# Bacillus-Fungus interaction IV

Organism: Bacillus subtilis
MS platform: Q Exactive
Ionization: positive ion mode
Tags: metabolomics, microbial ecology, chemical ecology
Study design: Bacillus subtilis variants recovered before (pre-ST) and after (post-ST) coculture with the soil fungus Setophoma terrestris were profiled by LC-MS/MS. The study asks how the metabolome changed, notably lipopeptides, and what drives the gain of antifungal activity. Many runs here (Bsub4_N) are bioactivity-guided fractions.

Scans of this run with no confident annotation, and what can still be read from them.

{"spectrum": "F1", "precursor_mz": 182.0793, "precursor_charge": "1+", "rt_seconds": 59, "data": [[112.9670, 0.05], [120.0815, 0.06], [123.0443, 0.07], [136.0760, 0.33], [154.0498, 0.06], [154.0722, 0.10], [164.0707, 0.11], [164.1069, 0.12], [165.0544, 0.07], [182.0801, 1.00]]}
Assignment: Best ion formula, uncertain: C7H13NNaO3+. This scan alone may not settle the call.

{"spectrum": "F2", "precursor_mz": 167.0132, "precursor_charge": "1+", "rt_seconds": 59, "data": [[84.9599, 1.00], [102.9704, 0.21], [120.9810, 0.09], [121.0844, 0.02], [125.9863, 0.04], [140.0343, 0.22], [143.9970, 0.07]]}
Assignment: Reads as calcium adduct ion (CaC5H7N2O2+). Estimated probability 0.86.

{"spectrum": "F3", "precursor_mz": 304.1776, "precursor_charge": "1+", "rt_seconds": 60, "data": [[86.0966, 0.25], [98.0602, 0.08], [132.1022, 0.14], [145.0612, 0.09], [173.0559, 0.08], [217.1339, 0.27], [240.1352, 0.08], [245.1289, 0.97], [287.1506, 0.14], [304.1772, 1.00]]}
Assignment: Likely N=C(N)NCCCC1NC(=O)C(Cc2ccccc2)NC1=O or a close isomer (C15H21N5O2, [M+H]+). Likely class: Carboxylic acids and derivatives. Estimated probability 0.72.
Structure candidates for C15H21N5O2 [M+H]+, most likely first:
- N=C(N)NCCCC1NC(=O)C(Cc2ccccc2)NC1=O, p=0.72
- not listed, p=0.28
Assigned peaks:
- 86.0966 C5H12N+
- 98.0602 C5H8NO+
- 132.1022 C6H14NO2+
- 217.1339 C13H17N2O+ loss of C2H5N3O
- 245.1289 C14H17N2O2+ loss of CH5N3
- 287.1506 C15H19N4O2+ loss of NH3
- 304.1772 precursor

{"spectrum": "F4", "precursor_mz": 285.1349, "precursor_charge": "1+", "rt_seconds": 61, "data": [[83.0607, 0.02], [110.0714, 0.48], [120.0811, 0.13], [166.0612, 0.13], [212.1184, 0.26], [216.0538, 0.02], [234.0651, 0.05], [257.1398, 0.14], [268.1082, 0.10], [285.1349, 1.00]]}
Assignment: Likely CYCLO(-HIS-PHE), O=C1NC(Cc2cnc[nH]2)C(=O)NC1Cc1ccccc1 or a close isomer (C15H16N4O2, [M+H]+). Estimated probability 0.71.
Structure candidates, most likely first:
- CYCLO(-HIS-PHE), O=C1NC(Cc2cnc[nH]2)C(=O)NC1Cc1ccccc1 as [M+H]+, p=0.71
- Phe-his, NC(Cc1ccccc1)C(=O)NC(Cc1cnc[nH]1)C(=O)O as [M+H-H2O]+, p=0.09
- not listed, p=0.20
Assigned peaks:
- 83.0607 C4H7N2+
- 110.0714 C5H8N3+
- 120.0811 C8H10N+
- 166.0612 C7H8N3O2+
- 212.1184 C13H14N3+ loss of C2H3NO2
- 257.1398 C14H17N4O+ loss of CO
- 268.1082 C15H14N3O2+ loss of NH3
- 285.1349 precursor

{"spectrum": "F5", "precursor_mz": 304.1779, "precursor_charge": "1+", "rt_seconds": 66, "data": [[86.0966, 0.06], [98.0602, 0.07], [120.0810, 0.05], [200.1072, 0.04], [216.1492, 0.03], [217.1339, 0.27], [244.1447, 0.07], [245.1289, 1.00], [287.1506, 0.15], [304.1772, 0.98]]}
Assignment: Likely N=C(N)NCCCC1NC(=O)C(Cc2ccccc2)NC1=O or a close isomer (C15H21N5O2, [M+H]+). Estimated probability 0.75.
Structure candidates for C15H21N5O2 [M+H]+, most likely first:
- N=C(N)NCCCC1NC(=O)C(Cc2ccccc2)NC1=O, p=0.75
- not listed, p=0.25
Assigned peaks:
- 86.0966 C5H12N+
- 98.0602 C5H8NO+
- 120.0810 C8H10N+
- 217.1339 C13H17N2O+ loss of C2H5N3O
- 244.1447 C14H18N3O+ loss of CH4N2O
- 245.1289 C14H17N2O2+ loss of CH5N3
- 287.1506 C15H19N4O2+ loss of NH3
- 304.1772 precursor

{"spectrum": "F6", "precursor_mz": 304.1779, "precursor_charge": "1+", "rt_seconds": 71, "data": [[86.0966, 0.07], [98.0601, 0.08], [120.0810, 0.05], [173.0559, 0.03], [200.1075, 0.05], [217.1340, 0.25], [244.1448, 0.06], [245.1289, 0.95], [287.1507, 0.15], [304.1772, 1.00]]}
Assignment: Likely N=C(N)NCCCC1NC(=O)C(Cc2ccccc2)NC1=O or a close isomer (C15H21N5O2, [M+H]+). Estimated probability 0.74.
Structure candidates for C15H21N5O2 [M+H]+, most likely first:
- N=C(N)NCCCC1NC(=O)C(Cc2ccccc2)NC1=O, p=0.74
- not listed, p=0.26
Assigned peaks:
- 86.0966 C5H12N+
- 98.0601 C5H8NO+
- 120.0810 C8H10N+
- 200.1075 C13H14NO+
- 217.1340 C13H17N2O+ loss of C2H5N3O
- 244.1448 C14H18N3O+ loss of CH4N2O
- 245.1289 C14H17N2O2+ loss of CH5N3
- 287.1507 C15H19N4O2+ loss of NH3
- 304.1772 precursor

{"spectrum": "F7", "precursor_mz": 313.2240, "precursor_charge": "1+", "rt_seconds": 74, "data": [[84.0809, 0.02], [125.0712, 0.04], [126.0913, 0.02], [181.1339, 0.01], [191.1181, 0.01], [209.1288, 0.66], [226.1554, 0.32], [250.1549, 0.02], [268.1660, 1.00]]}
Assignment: Candidate ion formulas, none certain: C15H29N4O3+ (score 0.76, explains 97%). If right, neutral C15H28N4O3, [M+H]+. Under C15H29N4O3+: main product ions: 268.1660 C13H22N3O3+, 226.1554 C11H20N3O2+, 209.1288 C11H17N2O2+. Mass differences fit C2H7N to 268.1660.

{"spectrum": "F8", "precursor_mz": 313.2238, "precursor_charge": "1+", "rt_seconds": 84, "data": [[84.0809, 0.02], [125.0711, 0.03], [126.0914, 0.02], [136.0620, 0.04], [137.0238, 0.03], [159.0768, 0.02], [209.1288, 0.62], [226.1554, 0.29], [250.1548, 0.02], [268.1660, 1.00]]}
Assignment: Best ion formula, uncertain: C15H29N4O3+. This ion alone may not settle the call. Estimated probability 0.76.
Assigned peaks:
- 209.1288 C11H17N2O2+
- 226.1554 C11H20N3O2+ loss of C4H9NO
- 268.1660 C13H22N3O3+ loss of C2H7N

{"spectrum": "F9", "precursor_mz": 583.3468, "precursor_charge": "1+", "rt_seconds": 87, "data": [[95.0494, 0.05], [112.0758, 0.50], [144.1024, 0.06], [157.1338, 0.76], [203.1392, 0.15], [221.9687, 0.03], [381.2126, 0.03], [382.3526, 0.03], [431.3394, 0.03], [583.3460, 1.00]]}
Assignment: Candidate ion formulas, none certain: C27H47N6O8+ (score 0.15, explains 86%). Low-mass fragments fit 157.1338 C8H17N2O+, 144.1024 C7H14NO2+, 112.0758 C6H10NO+, 95.0494 C6H7O+.

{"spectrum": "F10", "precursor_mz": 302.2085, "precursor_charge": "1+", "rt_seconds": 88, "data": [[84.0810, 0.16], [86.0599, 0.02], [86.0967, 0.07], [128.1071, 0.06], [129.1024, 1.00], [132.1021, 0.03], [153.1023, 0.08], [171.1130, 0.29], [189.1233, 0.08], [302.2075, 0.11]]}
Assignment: Ion C14H28N3O4+, likely [M+H]+ of C14H27N3O4; structure open. Likely class: Carboxylic acids and derivatives. Estimated probability 0.99.
Structure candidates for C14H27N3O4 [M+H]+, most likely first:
- CC(=O)NC(CCCCN)C(=O)NC(CC(C)C)C(=O)O (in silico), p=0.08
- CCC(C)C(NC(=O)C(CCCCN)NC(C)=O)C(=O)O (in silico), p=0.03
- not listed, p=0.89
Assigned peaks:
- 84.0810 C5H10N+
- 86.0967 C5H12N+
- 128.1071 C7H14NO+
- 129.1024 C6H13N2O+
- 153.1023 C8H13N2O+
- 171.1130 C8H15N2O2+
- 189.1233 C8H17N2O3+
- 302.2075 precursor

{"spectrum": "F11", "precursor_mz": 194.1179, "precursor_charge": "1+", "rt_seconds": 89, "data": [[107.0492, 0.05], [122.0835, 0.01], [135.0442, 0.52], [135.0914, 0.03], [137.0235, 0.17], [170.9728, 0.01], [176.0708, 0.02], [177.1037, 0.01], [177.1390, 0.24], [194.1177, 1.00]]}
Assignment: Composition C11H16NO2+; not identified further. This scan alone may not settle the call. Estimated probability 0.96.
Assigned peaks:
- 107.0492 C7H7O+ loss of C4H9NO
- 135.0442 C8H7O2+ loss of C3H9N
- 194.1177 precursor

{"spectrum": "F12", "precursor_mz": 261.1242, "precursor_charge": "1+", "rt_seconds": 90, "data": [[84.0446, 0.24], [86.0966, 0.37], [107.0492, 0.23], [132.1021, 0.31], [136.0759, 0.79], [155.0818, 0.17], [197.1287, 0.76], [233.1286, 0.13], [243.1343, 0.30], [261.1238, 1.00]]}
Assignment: Likely cyclo(tyrosyl-prolyl), O=C1NC(Cc2ccc(O)cc2)C(=O)N2CCCC12 or a close isomer (C14H16N2O3, [M+H]+). Estimated probability 0.86.
Structure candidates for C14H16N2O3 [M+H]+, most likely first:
- cyclo(tyrosyl-prolyl), O=C1NC(Cc2ccc(O)cc2)C(=O)N2CCCC12, p=0.86
- O=C1NC2CCCN(C2=O)C1Cc1ccc(O)cc1, p=0.05
- not listed, p=0.09
Assigned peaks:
- 84.0446 C4H6NO+
- 86.0966 C5H12N+
- 107.0492 C7H7O+
- 136.0759 C8H10NO+
- 155.0818 C7H11N2O2+
- 233.1286 C13H17N2O2+ loss of CO
- 261.1238 precursor

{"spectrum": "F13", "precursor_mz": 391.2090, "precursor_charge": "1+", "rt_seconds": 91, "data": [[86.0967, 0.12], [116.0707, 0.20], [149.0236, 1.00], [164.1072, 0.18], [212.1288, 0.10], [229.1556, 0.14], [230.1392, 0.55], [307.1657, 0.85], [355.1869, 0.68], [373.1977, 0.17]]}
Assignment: Best ion formula, uncertain: C17H31N2O8+. Estimated probability 0.68.
Assigned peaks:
- 86.0967 C5H12N+
- 116.0707 C5H10NO2+
- 149.0236 C8H5O3+
- 164.1072 C10H14NO+
- 212.1288 C11H18NO3+
- 229.1556 C11H21N2O3+
- 230.1392 C11H20NO4+
- 307.1657 C16H23N2O4+ loss of CH8O4
- 355.1869 C17H27N2O6+ loss of 2 H2O
- 373.1977 C17H29N2O7+ loss of H2O

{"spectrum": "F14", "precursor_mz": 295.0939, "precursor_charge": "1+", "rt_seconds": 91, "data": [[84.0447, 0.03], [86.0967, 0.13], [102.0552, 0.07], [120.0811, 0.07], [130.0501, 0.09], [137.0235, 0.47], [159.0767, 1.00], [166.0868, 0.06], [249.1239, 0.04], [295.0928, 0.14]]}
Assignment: Ion C13H15N2O6+, likely [M+H]+ of C13H14N2O6; structure open. Estimated probability 0.78.
Assigned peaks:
- 102.0552 C4H8NO2+
- 120.0811 C8H10N+
- 130.0501 C5H8NO3+
- 137.0235 C7H5O3+
- 159.0767 C6H11N2O3+
- 166.0868 C9H12NO2+
- 295.0928 precursor

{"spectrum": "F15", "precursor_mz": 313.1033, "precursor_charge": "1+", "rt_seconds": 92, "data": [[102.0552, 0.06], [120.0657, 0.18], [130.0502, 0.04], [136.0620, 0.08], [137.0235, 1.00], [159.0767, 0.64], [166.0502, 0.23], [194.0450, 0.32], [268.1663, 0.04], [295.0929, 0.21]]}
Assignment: Tentatively CC(O)C(NC(=O)CNC(=O)c1cccc(O)c1O)C(=O)O or a related isomer (C13H16N2O7, [M+H]+). Likely class: Carboxylic acids and derivatives. Estimated probability 0.60.
Structure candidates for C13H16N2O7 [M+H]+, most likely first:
- CC(O)C(NC(=O)CNC(=O)c1cccc(O)c1O)C(=O)O, p=0.60
- not listed, p=0.40
Assigned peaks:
- 102.0552 C4H8NO2+
- 120.0657 C4H10NO3+
- 130.0502 C5H8NO3+
- 137.0235 C7H5O3+
- 159.0767 C6H11N2O3+
- 166.0502 C8H8NO3+
- 194.0450 C9H8NO4+
- 295.0929 C13H15N2O6+ loss of H2O
